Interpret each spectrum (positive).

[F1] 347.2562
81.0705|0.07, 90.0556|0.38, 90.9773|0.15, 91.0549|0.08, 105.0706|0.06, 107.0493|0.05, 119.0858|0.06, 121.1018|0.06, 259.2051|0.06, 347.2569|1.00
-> Low-mass fragments fit 121.1018 C9H13+, 119.0858 C9H11+, 107.0493 C7H7O+, 105.0706 C8H9+, 91.0549 C7H7+, 90.0556 C3H8NO2+, 81.0705 C6H9+. Retention time: 21.2 min.

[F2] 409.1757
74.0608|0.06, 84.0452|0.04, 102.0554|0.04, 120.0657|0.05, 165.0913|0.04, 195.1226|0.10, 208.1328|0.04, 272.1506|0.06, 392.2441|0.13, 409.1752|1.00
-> Tentative composition C21H26N2NaO5+. This ion alone may not settle the call. (p = 0.66). Retention time: 21.2 min.
Peak formulas, by exact mass: 74.0608 = C3H8NO+; 84.0452 = C4H6NO+; 102.0554 = C4H8NO2+; 120.0657 = C4H10NO3+; 165.0913 = C10H13O2+; 208.1328 = C10H19NNaO2+; 272.1506 = C13H22NO5+ (loss of C8H4NNa); 409.1752 = C21H26N2NaO5+ (precursor)

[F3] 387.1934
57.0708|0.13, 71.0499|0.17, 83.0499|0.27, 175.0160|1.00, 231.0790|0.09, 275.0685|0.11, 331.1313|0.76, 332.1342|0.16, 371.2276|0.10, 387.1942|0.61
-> Tentative composition C21H27N2O5+. (p = 0.75). Retention time: 21.2 min.
Peak formulas, by exact mass: 57.0708 = C4H9+; 71.0499 = C4H7O+; 83.0499 = C5H7O+; 275.0685 = C13H11N2O5+ (loss of C8H16); 331.1313 = C17H19N2O5+ (loss of C4H8); 387.1942 = C21H27N2O5+ (precursor)

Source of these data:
Source: Cyrtopodium glutiniferum
Acquired on: Q Exactive Plus
Preparation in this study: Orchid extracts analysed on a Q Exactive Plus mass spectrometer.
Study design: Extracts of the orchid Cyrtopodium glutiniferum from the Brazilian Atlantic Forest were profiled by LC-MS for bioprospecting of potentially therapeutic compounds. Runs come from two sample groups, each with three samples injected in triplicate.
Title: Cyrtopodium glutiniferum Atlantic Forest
